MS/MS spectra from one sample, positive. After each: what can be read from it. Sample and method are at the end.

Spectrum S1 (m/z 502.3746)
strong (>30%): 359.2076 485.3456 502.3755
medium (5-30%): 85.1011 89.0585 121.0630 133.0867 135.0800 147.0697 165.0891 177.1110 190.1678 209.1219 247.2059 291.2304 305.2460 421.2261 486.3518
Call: Mass differences fit NH3 to 485.3456. Ion formula probably C27H52NO7+. A better scan would help confirm this. RT 384 s.
Ranked candidates for C27H48O7 [M+NH4]+: CCCCCCCCCc1ccc(OCCOCCOCCOCCOCCOCCO)cc1, p=0.31; CCCCCCCCCc1ccccc1OCCOCCOCCOCCOCCOCCO, p=0.24; not listed, p=0.45

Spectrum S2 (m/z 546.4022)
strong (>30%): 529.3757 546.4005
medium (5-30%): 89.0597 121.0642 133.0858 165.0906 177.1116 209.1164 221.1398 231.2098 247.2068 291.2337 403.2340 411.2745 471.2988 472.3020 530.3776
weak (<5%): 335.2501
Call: Mass differences fit NH3 to 529.3757. Tentatively CCCCCCCCCc1ccc(OCCOCCOCCOCCOCCOCCOCCO)cc1 or a related isomer (C29H52O8, [M+NH4]+). RT 384 s.
Ranked candidates for C29H52O8 [M+NH4]+: CCCCCCC(C)(C)c1ccc(OCCOCCOCCOCCOCCOCCOCCO)cc1, p=0.21; CCCCCCCCCc1ccc(OCCOCCOCCOCCOCCOCCOCCO)cc1, p=0.12; not listed, p=0.67

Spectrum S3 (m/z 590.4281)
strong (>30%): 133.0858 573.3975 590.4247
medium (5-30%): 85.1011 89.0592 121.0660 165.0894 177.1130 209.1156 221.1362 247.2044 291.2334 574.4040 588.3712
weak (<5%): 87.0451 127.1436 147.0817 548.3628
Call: Main product ions: 573.3975 C31H57O9+, 247.2044 C17H27O+, 209.1156 C12H17O3+, 85.1011 C6H13+. C31H60NO9+; most likely C31H56O9 as [M+NH4]+. No structure assigned. RT 384 s.
Ranked candidates for C31H56O9 [M+NH4]+: CCCCCCC(C)(C)c1ccc(OCCOCCOCCOCCOCCOCCOCCOCCO)cc1, p=0.19; CCCCCCCCCc1ccc(OCCOCCOCCOCCOCCOCCOCCOCCO)cc1, p=0.18; not listed, p=0.63

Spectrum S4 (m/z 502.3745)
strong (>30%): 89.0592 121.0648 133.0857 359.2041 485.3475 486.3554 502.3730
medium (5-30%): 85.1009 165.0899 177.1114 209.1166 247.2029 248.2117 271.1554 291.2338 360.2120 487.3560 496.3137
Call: Mass differences fit NH3 to 485.3475. Fragment formulas: 485.3475 C27H49O7+, 359.2041 C18H31O7+. C27H52NO7+; most likely C27H48O7 as [M+NH4]+. No structure assigned. RT 384 s.
Ranked candidates for C27H48O7 [M+NH4]+: CCCCCCC(C)(C)c1ccc(OCCOCCOCCOCCOCCOCCO)cc1, p=0.13; CCCCCCCCCc1ccc(OCCOCCOCCOCCOCCOCCO)cc1, p=0.12; not listed, p=0.75

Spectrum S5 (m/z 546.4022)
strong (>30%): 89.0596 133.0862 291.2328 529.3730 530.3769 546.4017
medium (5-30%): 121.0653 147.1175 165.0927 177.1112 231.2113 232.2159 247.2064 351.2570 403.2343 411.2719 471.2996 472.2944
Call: Mass differences fit NH3 to 529.3730. Fragment formulas: 529.3730 C29H53O8+, 403.2343 C20H35O8+, 291.2328 C19H31O2+, 231.2113 C17H27+, 147.1175 C11H15+, 121.0653 C8H9O+. Tentatively CCCCCCCCCc1ccc(OCCOCCOCCOCCOCCOCCOCCO)cc1 or a related isomer (C29H52O8, [M+NH4]+). RT 385 s.
Ranked candidates for C29H52O8 [M+NH4]+: CCCCCCC(C)(C)c1ccc(OCCOCCOCCOCCOCCOCCOCCO)cc1, p=0.21; CCCCCCCCCc1ccc(OCCOCCOCCOCCOCCOCCOCCO)cc1, p=0.12; not listed, p=0.67

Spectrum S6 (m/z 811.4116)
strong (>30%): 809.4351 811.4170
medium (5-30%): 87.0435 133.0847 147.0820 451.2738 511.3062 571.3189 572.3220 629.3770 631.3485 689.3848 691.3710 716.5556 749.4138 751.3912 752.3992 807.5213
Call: Mass differences fit C2H4O2 to 751.3912, C6H12O6 to 631.3485. Low-mass fragments fit 87.0435 C4H7O2+. No confident formula. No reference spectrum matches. RT 387 s.

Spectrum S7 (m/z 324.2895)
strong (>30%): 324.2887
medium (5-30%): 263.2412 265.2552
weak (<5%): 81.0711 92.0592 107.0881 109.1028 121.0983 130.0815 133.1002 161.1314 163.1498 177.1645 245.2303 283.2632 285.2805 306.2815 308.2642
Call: Fragment formulas: 283.2632 C18H35O2+, 177.1645 C13H21+, 161.1314 C12H17+. Composition C20H38NO2+; not identified further. RT 388 s.

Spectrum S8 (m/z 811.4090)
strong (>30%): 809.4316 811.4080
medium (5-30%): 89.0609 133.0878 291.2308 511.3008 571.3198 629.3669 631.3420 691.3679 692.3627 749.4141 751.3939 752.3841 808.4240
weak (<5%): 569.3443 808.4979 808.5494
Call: Mass differences fit C6H12O6 to 631.3420. Ion formula probably C39H64NaO16+. A better scan would help confirm this. RT 388 s.

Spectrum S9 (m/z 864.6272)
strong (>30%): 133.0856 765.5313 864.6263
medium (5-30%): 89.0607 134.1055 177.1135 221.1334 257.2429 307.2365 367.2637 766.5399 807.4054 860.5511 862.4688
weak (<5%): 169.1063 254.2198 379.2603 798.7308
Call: Ion formula probably C42H90NO16+. A better scan would help confirm this. RT 388 s.

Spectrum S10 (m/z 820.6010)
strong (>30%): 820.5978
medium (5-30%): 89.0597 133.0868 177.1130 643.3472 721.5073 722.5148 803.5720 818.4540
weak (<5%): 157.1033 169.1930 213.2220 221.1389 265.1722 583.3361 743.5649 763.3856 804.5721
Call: Mass differences fit NH3 to 803.5720. C40H86NO15+; most likely C40H82O15 as [M+NH4]+. No structure assigned. A better scan would help confirm this. RT 388 s.
Ranked candidates for C40H82O15 [M+NH4]+: CCCCCCCCCCCCOCCOCCOCCOCCOCCOCCOCCOCCOCCOCCOCCOCCOCCOCCO, p=0.24; CCCCCCOCCOCCOCCOCCOCCOCCOCCOCCOCCOCCOCCOCCOCCOCCOCCCCCC, p=0.10; not listed, p=0.66

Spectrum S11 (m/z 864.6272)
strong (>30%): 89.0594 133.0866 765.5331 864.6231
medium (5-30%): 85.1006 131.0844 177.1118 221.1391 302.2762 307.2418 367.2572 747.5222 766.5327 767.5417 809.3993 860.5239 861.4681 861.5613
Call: Ion formula probably C42H90NO16+. A better scan would help confirm this. RT 389 s.

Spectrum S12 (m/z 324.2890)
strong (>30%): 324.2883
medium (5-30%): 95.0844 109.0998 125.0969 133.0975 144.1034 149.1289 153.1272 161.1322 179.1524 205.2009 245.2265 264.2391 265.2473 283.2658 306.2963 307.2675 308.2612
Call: Assigned ions: 245.2265 C18H29+, 161.1322 C12H17+, 95.0844 C7H11+. Composition C20H38NO2+; not identified further. RT 389 s.

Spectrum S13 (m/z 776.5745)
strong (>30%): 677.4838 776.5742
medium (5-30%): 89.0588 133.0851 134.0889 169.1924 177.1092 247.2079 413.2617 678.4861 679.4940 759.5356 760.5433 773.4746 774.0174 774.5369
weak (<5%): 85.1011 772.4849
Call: Tentatively CCCCCCCCCCCCOCCOCCOCCOCCOCCOCCOCCOCCOCCOCCOCCOCCOCCO or a related isomer (C38H78O14, [M+NH4]+). A better scan would help confirm this. RT 389 s.
Ranked candidates for C38H78O14 [M+NH4]+: CCCCCCCCCCCCOCCOCCOCCOCCOCCOCCOCCOCCOCCOCCOCCOCCOCCO, p=0.65; not listed, p=0.35

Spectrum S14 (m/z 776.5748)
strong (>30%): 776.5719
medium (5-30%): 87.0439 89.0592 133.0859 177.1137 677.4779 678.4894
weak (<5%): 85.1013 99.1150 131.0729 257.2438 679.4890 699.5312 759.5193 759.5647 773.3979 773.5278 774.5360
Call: Fragment formulas: 677.4779 C36H69O11+, 89.0592 C4H9O2+, 87.0439 C4H7O2+, 85.1013 C6H13+. Ion formula probably C38H82NO14+. RT 389 s.

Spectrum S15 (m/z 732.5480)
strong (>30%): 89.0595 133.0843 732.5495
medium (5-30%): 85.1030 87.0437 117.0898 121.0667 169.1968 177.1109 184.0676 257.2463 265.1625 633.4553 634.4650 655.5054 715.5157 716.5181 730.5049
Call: Assigned ions: 633.4553 C34H65O10+, 89.0595 C4H9O2+, 87.0437 C4H7O2+. Ion formula probably C36H78NO13+. Class: Organooxygen compounds. RT 389 s.

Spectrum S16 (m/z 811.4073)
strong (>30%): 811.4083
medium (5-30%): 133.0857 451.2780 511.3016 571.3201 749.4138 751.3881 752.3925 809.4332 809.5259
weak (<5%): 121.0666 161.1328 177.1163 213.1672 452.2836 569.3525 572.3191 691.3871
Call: Mass differences fit C2H4O2 to 751.3881. Ion formula probably C39H64NaO16+. A better scan would help confirm this. RT 390 s.

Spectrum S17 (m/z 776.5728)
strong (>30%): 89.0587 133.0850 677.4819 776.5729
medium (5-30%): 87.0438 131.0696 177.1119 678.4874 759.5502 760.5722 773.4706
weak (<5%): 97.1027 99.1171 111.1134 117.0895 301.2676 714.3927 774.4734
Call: C38H82NO14+; most likely C38H78O14 as [M+NH4]+. No structure assigned. RT 390 s.
Ranked candidates for C38H78O14 [M+NH4]+: CCCCCCCCCCCCOCCOCCOCCOCCOCCOCCOCCOCCOCCOCCOCCOCCOCCO, p=0.34; not listed, p=0.66

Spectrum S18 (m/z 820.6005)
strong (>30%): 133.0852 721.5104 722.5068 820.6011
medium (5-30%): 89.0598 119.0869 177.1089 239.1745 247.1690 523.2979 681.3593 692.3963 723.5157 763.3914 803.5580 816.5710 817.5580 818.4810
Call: Ion formula probably C40H86NO15+. A better scan would help confirm this. RT 390 s.

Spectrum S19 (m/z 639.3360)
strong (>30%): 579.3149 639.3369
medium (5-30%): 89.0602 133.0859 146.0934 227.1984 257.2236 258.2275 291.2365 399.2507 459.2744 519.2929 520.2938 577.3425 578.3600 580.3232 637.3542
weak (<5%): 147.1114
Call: Mass differences fit C2H4O2 to 579.3149, C6H12O6 to 459.2744. Ion formula probably C31H52NaO12+. A better scan would help confirm this. RT 391 s.

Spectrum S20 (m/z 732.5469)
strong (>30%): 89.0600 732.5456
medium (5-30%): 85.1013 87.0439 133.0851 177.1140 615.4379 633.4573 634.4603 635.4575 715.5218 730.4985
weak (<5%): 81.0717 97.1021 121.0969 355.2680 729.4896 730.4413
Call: Mass differences fit NH3 to 715.5218. Fragments: 715.5218 C36H75O13+, 633.4573 C34H65O10+, 89.0600 C4H9O2+, 85.1013 C6H13+. Ion formula probably C36H78NO13+. RT 391 s.

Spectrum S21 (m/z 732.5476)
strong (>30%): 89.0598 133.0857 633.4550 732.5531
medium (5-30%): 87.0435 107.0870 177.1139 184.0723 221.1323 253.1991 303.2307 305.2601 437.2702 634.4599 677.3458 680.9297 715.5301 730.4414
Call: Low-mass fragments fit 89.0598 C4H9O2+, 87.0435 C4H7O2+. Commonly read as 89.0598 (polyethylene glycol unit), though other structures fit. No confident formula. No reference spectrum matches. RT 392 s.

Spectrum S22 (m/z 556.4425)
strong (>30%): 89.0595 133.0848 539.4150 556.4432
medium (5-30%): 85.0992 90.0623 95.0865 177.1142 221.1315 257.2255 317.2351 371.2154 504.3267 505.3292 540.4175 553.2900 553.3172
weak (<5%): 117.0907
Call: Mass differences fit NH3 to 539.4150. Peaks explained: 539.4150 C28H59O9+, 257.2255 C19H29+, 221.1315 C17H17+, 117.0907 C6H13O2+, 89.0595 C4H9O2+. C28H62NO9+; most likely C28H58O9 as [M+NH4]+. No structure assigned. Class: Organooxygen compounds. RT 393 s.
Ranked candidates for C28H58O9 [M+NH4]+: Octaethylene glycol monododecyl ether, CCCCCCCCCCCCOCCOCCOCCOCCOCCOCCOCCOCCO, p=0.49; not listed, p=0.51

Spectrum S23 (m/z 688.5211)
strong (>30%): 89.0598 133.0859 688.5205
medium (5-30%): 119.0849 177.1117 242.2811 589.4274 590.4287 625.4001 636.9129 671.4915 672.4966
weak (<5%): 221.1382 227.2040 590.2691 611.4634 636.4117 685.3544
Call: Mass differences fit NH3 to 671.4915. Fragments: 671.4915 C34H71O12+, 589.4274 C32H61O9+, 119.0849 C9H11+, 89.0598 C4H9O2+. Ion formula probably C34H74NO12+. Class: Organooxygen compounds. RT 393 s.

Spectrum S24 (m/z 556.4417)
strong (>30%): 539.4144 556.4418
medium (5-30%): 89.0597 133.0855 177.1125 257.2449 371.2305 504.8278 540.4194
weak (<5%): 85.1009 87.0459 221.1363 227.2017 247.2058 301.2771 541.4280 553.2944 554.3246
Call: Mass differences fit NH3 to 539.4144. C28H62NO9+; most likely C28H58O9 as [M+NH4]+. No structure assigned. A better scan would help confirm this. RT 394 s.
Ranked candidates for C28H58O9 [M+NH4]+: Octaethylene glycol monododecyl ether, CCCCCCCCCCCCOCCOCCOCCOCCOCCOCCOCCOCCO, p=0.40; CCCCCCOCCOCCOCCOCCOCCOCCOCCOCCOCCCCCC, p=0.04; not listed, p=0.56

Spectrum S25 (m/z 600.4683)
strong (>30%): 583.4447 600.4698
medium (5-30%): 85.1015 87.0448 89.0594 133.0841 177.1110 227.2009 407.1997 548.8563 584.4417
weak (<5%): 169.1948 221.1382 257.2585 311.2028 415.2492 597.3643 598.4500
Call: Fragments: 89.0594 C4H9O2+, 87.0448 C4H7O2+. Composition C30H66NO10+; not identified further. RT 394 s.

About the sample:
Species: Homo sapiens
Acquired on: maXis impact HD
Preparation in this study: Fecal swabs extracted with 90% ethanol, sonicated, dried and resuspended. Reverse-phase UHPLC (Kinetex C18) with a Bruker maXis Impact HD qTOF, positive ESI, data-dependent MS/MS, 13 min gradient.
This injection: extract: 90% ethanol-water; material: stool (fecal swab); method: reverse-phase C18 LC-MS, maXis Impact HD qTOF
Data set: American Gut Phase 1 - Metabolomics
